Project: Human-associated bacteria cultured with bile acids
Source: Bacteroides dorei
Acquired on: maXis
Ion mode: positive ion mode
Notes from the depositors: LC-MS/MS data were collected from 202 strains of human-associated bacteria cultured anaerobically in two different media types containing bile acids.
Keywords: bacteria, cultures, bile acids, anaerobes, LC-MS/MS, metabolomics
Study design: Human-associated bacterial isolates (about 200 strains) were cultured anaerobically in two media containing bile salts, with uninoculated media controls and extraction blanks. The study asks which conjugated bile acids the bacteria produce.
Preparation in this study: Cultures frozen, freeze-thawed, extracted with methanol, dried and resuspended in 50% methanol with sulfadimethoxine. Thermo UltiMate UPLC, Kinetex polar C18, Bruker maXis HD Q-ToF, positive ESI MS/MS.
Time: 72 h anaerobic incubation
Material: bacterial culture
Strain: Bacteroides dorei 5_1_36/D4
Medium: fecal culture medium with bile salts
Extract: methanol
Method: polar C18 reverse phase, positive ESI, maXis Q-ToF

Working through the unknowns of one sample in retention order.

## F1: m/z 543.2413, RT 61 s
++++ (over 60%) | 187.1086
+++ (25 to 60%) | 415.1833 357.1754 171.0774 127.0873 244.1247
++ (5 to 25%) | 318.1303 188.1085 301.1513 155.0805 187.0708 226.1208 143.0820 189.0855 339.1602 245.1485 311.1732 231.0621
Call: Likely formula C22H34N6O10 ([M+H]+, ion C22H35N6O10+). This scan alone may not settle the call. Estimated probability 0.88.
Peak formulas, by exact mass: 415.1833 C17H27N4O8+ loss of C5H8N2O2; 318.1303 C12H20N3O7+; 311.1732 C14H23N4O4+; 231.0621 C8H11N2O6+; 188.1085 C12H14NO+; 187.1086 C8H15N2O3+; 187.0708 C5H9N5O3+•; 171.0774 C7H11N2O3+; 155.0805 C5H9N5O+•; 143.0820 C6H11N2O2+; 127.0873 C6H11N2O+

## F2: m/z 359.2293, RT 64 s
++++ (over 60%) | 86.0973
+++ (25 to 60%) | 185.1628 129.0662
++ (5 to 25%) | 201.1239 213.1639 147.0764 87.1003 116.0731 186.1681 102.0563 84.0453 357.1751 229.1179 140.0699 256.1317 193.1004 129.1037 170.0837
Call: Tentative composition C16H31N4O5+. Estimated probability 0.57.
Structure candidates for C16H30N4O5 [M+H]+, most likely first: 0.07 Gln-Ile-Val, CCC(C)C(NC(=O)C(N)CCC(N)=O)C(=O)NC(C(=O)O)C(C)C; 0.06 Ile-Val-Gln, CCC(C)C(N)C(=O)NC(C(=O)NC(CCC(N)=O)C(=O)O)C(C)C; 0.05 Leu-Val-Gln, CC(C)CC(N)C(=O)NC(C(=O)NC(CCC(N)=O)C(=O)O)C(C)C; 0.05 Val-Ile-Gln, CCC(C)C(NC(=O)C(N)C(C)C)C(=O)NC(CCC(N)=O)C(=O)O; 0.77 something else
Peak formulas, by exact mass: 201.1239 C9H17N2O3+ loss of C7H14N2O2; 147.0764 C5H11N2O3+; 129.1037 C6H13N2O+; 129.0662 C5H9N2O2+; 102.0563 C4H8NO2+; 86.0973 C5H12N+; 84.0453 C4H6NO+

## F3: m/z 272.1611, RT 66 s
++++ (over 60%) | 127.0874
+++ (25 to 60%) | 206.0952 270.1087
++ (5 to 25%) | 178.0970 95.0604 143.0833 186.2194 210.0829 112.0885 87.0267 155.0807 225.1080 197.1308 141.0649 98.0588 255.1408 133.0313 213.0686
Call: Tentative composition C12H22N3O4+.

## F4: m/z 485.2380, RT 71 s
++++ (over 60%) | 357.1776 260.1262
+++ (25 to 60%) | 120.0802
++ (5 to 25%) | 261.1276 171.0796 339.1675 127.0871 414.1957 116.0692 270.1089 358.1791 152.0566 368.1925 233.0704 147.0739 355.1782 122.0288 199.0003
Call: Tentative composition C20H33N6O8+. This scan alone may not settle the call. Estimated probability 0.54.
Peak formulas, by exact mass: 357.1776 C15H25N4O6+ loss of C5H8N2O2; 339.1675 C15H23N4O5+ loss of C5H10N2O3; 270.1089 C11H16N3O5+; 260.1262 C10H18N3O5+; 171.0796 C10H9N3+•; 127.0871 C6H11N2O+

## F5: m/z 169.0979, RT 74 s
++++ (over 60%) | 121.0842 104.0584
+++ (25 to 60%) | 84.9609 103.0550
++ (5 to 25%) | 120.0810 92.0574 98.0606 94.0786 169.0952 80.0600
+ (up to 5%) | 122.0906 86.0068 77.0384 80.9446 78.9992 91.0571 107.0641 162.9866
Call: Tentative composition C8H13N2O2+. Some main peaks are unassigned, so the spectrum may be mixed.

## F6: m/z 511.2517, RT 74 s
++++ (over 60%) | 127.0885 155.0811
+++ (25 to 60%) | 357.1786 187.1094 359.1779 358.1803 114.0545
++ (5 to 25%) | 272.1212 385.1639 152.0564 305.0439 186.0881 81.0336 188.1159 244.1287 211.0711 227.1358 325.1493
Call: Tentative composition C22H35N6O8+. Estimated probability 0.54.
Structure candidates for C22H34N6O8 [M+H]+, most likely first: 0.15 CC(NC(=O)C1CCCN1C(=O)CNC(=O)C1CC(O)CN1C(=O)C1CCCN1C(=O)CN)C(=O)O; 0.85 something else
Peak formulas, by exact mass: 385.1639 C17H25N2O8+ loss of C5H10N4; 357.1786 C15H25N4O6+ loss of C7H10N2O2; 272.1212 C6H18N5O7+; 244.1287 C8H16N6O3+•; 227.1358 C6H19N4O5+; 188.1159 C6H14N5O2+; 187.1094 C8H15N2O3+; 186.0881 C7H12N3O3+; 155.0811 C5H9N5O+•; 114.0545 C5H8NO2+; 81.0336 C5H5O+

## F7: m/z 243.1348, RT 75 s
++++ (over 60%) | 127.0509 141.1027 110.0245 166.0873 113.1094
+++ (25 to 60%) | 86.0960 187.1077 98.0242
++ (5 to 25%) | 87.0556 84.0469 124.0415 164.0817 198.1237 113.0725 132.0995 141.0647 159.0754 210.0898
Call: Tentative composition C11H19N2O4+. Estimated probability 0.76.
Peak formulas, by exact mass: 210.0898 C11H14O4+•; 187.1077 C8H15N2O3+ loss of C3H4O; 166.0873 C9H12NO2+ loss of C2H7NO2; 141.1027 C7H13N2O+ loss of C4H6O3; 127.0509 C5H7N2O2+ loss of C6H12O2; 110.0245 C5H4NO2+ loss of C6H15NO2; 98.0242 C4H4NO2+ loss of C7H15NO2; 87.0556 C3H7N2O+ loss of C8H12O3; 86.0960 C5H12N+ loss of C6H7NO4

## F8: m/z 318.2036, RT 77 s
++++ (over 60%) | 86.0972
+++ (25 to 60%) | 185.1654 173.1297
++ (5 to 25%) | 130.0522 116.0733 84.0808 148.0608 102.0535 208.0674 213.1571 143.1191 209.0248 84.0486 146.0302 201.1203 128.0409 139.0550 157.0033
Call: Likely formula C14H27N3O5 ([M+H]+, ion C14H28N3O5+). This scan alone may not settle the call. Estimated probability 0.78.
Structure candidates for C14H27N3O5 [M+H]+, most likely first: 0.12 Val-Leu-Ser, CC(C)CC(NC(=O)C(N)C(C)C)C(=O)NC(CO)C(=O)O; 0.07 Val-Ile-Ser, CCC(C)C(NC(=O)C(N)C(C)C)C(=O)NC(CO)C(=O)O; 0.07 Leu-Val-Ser, CC(C)CC(N)C(=O)NC(C(=O)NC(CO)C(=O)O)C(C)C; 0.05 Ile-Ser-Val, CCC(C)C(N)C(=O)NC(CO)C(=O)NC(C(=O)O)C(C)C; 0.04 Ser-Ile-Val, CCC(C)C(NC(=O)C(N)CO)C(=O)NC(C(=O)O)C(C)C; 0.65 something else
Peak formulas, by exact mass: 185.1654 C10H21N2O+ loss of C4H7NO4; 173.1297 C8H17N2O2+ loss of C6H11NO3; 148.0608 C5H10NO4+ loss of C9H18N2O; 143.1191 C7H15N2O+ loss of C7H13NO4; 139.0550 C11H7+ loss of C3H21N3O5; 130.0522 C8H6N2+•; 86.0972 C5H12N+; 84.0808 C5H10N+

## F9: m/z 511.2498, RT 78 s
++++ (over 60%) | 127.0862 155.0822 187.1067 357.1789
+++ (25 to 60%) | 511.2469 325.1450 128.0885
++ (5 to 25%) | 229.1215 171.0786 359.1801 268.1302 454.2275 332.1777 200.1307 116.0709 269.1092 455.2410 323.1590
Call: Tentative composition C22H35N6O8+. This scan alone may not settle the call. Estimated probability 0.69.
Structure candidates for C22H34N6O8 [M+H]+, most likely first: 0.10 CC(NC(=O)C1CCCN1C(=O)CNC(=O)C1CC(O)CN1C(=O)C1CCCN1C(=O)CN)C(=O)O; 0.90 something else
Peak formulas, by exact mass: 359.1801 C14H25N5O6+•; 357.1789 C15H25N4O6+ loss of C7H10N2O2; 268.1302 C12H18N3O4+; 229.1215 C11H13N6+; 200.1307 C13H16N2+•; 155.0822 C7H11N2O2+; 116.0709 C5H10NO2+

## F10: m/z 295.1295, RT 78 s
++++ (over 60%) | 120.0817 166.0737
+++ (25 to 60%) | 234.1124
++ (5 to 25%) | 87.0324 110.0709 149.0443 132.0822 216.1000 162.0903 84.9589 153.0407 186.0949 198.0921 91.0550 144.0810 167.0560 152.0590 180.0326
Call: Likely formula C14H18N2O5 ([M+H]+, ion C14H19N2O5+). Class: Carboxylic acids and derivatives. This scan alone may not settle the call. Estimated probability 0.83.
Structure candidates for C14H18N2O5 [M+H]+, most likely first: 0.23 Glutamylphenylalanine, NC(CCC(=O)NC(Cc1ccccc1)C(=O)O)C(=O)O; 0.77 something else
Peak formulas, by exact mass: 234.1124 C13H16NO3+ loss of CH3NO2; 198.0921 C13H12NO+ loss of CH7NO4; 166.0737 C8H10N2O2+•; 149.0443 C5H9O5+ loss of C9H10N2; 144.0810 C10H10N+ loss of C4H9NO5; 132.0822 C9H10N+ loss of C5H9NO5; 120.0817 C8H10N+ loss of C6H9NO5; 91.0550 C7H7+

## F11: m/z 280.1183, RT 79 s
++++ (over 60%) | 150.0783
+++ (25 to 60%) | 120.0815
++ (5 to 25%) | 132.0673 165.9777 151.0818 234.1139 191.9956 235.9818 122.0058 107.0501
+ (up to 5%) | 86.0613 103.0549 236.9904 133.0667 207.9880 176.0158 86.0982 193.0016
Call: Composition C14H18NO5+; not identified further. This scan alone may not settle the call. Some main peaks are unassigned, so the spectrum may be mixed.

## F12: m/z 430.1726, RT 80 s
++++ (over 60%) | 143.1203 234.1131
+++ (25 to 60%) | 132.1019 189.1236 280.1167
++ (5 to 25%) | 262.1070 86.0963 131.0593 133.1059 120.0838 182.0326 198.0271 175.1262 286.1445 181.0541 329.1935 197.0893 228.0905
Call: Composition C19H28NO10+; not identified further. This scan alone may not settle the call.

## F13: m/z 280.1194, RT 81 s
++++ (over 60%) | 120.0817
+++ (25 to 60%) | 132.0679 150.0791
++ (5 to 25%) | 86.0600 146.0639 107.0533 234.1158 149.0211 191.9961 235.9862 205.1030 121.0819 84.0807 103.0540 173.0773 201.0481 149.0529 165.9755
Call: Likely formula C14H17NO5 ([M+H]+, ion C14H18NO5+). This scan alone may not settle the call. Estimated probability 0.78.
Peak formulas, by exact mass: 120.0817 C8H10N+ loss of C6H8O5; 103.0540 C8H7+ loss of C6H11NO5; 86.0600 C4H8NO+ loss of C10H10O4; 84.0807 C5H10N+ loss of C9H8O5

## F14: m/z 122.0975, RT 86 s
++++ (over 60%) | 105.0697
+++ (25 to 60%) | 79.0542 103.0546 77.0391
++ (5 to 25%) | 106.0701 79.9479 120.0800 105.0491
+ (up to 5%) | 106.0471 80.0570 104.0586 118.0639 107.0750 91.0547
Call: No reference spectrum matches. No formula scored well. Precursor loses C2H7N to 77.0391. Low-mass fragments fit 105.0697 C8H9+, 79.0542 C6H7+, 77.0391 C6H5+.

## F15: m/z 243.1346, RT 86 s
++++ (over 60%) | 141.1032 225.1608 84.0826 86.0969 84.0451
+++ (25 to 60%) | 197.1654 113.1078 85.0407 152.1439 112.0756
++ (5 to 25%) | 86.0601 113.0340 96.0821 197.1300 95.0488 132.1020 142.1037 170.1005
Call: Likely formula C11H18N2O4 ([M+H]+, ion C11H19N2O4+). Class: Carboxylic acids and derivatives. Estimated probability 0.88.
Peak formulas, by exact mass: 197.1300 C10H17N2O2+ loss of CH2O2; 152.1439 C10H18N+ loss of CHNO4; 141.1032 C7H13N2O+ loss of C4H6O3; 132.1020 C6H14NO2+ loss of C5H5NO2; 113.1078 C6H13N2+ loss of C5H6O4; 113.0340 C4H5N2O2+ loss of C7H14O2; 112.0756 C6H10NO+ loss of C5H9NO3; 96.0821 C6H10N+ loss of C5H9NO4; 95.0488 C6H7O+ loss of C5H12N2O3; 86.0969 C5H12N+ loss of C6H7NO4; 86.0601 C4H8NO+ loss of C7H11NO3; 85.0407 C3H5N2O+ loss of C8H14O3; 84.0451 C4H6NO+ loss of C7H13NO3

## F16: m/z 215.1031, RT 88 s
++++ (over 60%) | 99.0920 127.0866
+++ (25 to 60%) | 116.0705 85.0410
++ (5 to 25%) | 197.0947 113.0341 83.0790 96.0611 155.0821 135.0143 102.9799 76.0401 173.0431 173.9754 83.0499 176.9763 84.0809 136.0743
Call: Tentative composition C9H15N2O4+. Estimated probability 0.90.
Peak formulas, by exact mass: 155.0821 C7H11N2O2+ loss of C2H4O2; 127.0866 C6H11N2O+ loss of C3H4O3; 116.0705 C5H10NO2+ loss of C4H5NO2; 113.0341 C4H5N2O2+ loss of C5H10O2; 99.0920 C5H11N2+ loss of C4H4O4; 85.0410 C3H5N2O+ loss of C6H10O3; 84.0809 C5H10N+ loss of C4H5NO4; 83.0499 C5H7O+ loss of C4H8N2O3; 76.0401 C2H6NO2+ loss of C7H9NO2

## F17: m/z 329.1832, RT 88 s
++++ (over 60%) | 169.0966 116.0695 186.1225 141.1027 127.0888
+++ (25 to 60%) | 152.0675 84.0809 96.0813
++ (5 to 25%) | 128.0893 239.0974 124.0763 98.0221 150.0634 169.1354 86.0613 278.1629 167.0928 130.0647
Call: Composition C14H25N4O5+; not identified further. This scan alone may not settle the call.

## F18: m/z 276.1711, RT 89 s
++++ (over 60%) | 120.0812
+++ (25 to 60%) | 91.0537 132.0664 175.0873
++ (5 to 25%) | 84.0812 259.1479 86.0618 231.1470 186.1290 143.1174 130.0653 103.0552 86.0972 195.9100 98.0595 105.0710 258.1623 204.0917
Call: Likely formula C15H21N3O2 ([M+H]+, ion C15H22N3O2+). Estimated probability 0.78.
Structure candidates, most likely first: 0.15 3-(4-aminobutyl)-6-benzylpiperazine-2,5-dione, NCCCCC1NC(=O)C(Cc2ccccc2)NC1=O as [M+H]+; 0.05 Lysylphenylalanine, NCCCCC(N)C(=O)NC(Cc1ccccc1)C(=O)O as [M+H-H2O]+; 0.80 something else
Peak formulas, by exact mass: 258.1623 C15H20N3O+ loss of H2O; 186.1290 C13H16N+ loss of C2H6N2O2; 175.0873 C10H11N2O+ loss of C5H11NO; 130.0653 C9H8N+ loss of C6H14N2O2; 120.0812 C8H10N+ loss of C7H12N2O2; 105.0710 C8H9+ loss of C7H13N3O2; 103.0552 C8H7+ loss of C7H15N3O2; 98.0595 C5H8NO+ loss of C10H14N2O; 91.0537 C7H7+ loss of C8H15N3O2; 86.0972 C5H12N+ loss of C10H10N2O2; 84.0812 C5H10N+ loss of C10H12N2O2

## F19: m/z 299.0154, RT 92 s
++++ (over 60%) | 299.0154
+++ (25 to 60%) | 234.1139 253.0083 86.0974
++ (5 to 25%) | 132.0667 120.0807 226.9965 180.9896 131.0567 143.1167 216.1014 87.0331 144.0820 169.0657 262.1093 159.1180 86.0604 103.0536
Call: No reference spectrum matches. No formula scored well. Low-mass fragments fit 86.0974 C5H12N+, 86.0604 C4H8NO+. Possible markers: 86.0974 (leucine or isoleucine immonium).

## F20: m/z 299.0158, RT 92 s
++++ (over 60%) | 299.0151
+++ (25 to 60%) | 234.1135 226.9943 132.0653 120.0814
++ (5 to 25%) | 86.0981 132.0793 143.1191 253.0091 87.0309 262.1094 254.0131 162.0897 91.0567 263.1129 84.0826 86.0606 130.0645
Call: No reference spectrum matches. No formula scored well. Low-mass fragments fit 132.0653 C5H10NO3+, 86.0606 C4H8NO+.

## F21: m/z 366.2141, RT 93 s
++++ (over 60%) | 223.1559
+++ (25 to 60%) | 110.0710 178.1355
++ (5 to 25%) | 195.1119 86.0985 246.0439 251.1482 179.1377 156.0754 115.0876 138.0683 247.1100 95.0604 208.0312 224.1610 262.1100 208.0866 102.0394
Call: Tentative composition C17H28N5O4+. Estimated probability 0.80.
Structure candidates for C17H27N5O4 [M+H]+, most likely first: 0.21 CCC(C)C(NC(=O)C(N)Cc1cnc[nH]1)C(=O)N1CCCC1C(=O)O; 0.11 CCC(C)C(N)C(=O)NC(Cc1cnc[nH]1)C(=O)N1CCCC1C(=O)O; 0.08 CC(C)CC(N)C(=O)NC(Cc1cnc[nH]1)C(=O)N1CCCC1C(=O)O; 0.07 CC(C)CC(NC(=O)C(N)Cc1cnc[nH]1)C(=O)N1CCCC1C(=O)O; 0.05 CCC(C)C(NC(=O)C(Cc1cnc[nH]1)NC(=O)C1CCCN1)C(=O)O; 0.48 something else
Peak formulas, by exact mass: 262.1100 C14H16NO4+ loss of C3H12N4; 247.1100 C13H15N2O3+ loss of C4H13N3O; 223.1559 C11H19N4O+ loss of C6H9NO3; 195.1119 C8H13N5O+•; 178.1355 C10H16N3+ loss of C7H12N2O4; 115.0876 C5H11N2O+; 110.0710 C5H8N3+; 95.0604 C5H7N2+

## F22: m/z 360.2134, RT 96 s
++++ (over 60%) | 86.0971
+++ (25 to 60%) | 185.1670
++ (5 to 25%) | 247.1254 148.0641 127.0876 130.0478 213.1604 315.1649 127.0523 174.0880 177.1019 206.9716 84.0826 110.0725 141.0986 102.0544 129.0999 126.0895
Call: Composition C16H30N3O6+; not identified further.

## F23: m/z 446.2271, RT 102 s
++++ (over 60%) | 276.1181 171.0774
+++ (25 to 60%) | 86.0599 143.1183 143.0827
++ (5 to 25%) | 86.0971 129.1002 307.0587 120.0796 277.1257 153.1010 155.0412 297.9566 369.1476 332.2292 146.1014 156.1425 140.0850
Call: Tentative composition C18H32N5O8+. This scan alone may not settle the call. Estimated probability 0.63.
Peak formulas, by exact mass: 332.2292 C14H30N5O4+ loss of C4H2O4; 171.0774 C7H11N2O3+; 153.1010 C6H11N5+•; 143.1183 C7H15N2O+; 143.0827 C6H11N2O2+; 86.0971 C5H12N+; 86.0599 C4H8NO+

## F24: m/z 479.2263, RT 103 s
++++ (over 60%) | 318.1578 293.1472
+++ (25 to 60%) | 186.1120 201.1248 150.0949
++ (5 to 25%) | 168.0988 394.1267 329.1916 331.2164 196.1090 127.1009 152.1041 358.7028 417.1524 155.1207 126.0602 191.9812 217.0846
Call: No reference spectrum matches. No formula scored well. Precursor loses C12H20O10 to 155.1207.

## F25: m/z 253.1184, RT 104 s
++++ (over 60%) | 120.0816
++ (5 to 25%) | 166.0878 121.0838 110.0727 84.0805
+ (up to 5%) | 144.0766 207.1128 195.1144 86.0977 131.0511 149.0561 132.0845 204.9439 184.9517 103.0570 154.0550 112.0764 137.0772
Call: Tentatively Ser-phe, NC(CO)C(=O)NC(Cc1ccccc1)C(=O)O or a related isomer (C12H16N2O4, [M+H]+). Class: Carboxylic acids and derivatives. Estimated probability 0.65.
Structure candidates for C12H16N2O4 [M+H]+, most likely first: 0.65 Ser-phe, NC(CO)C(=O)NC(Cc1ccccc1)C(=O)O; 0.35 something else
Peak formulas, by exact mass: 207.1128 C11H15N2O2+ loss of CH2O2; 166.0878 C9H12NO2+ loss of C3H5NO2; 120.0816 C8H10N+ loss of C4H7NO4; 84.0805 C5H10N+ loss of C7H7NO4
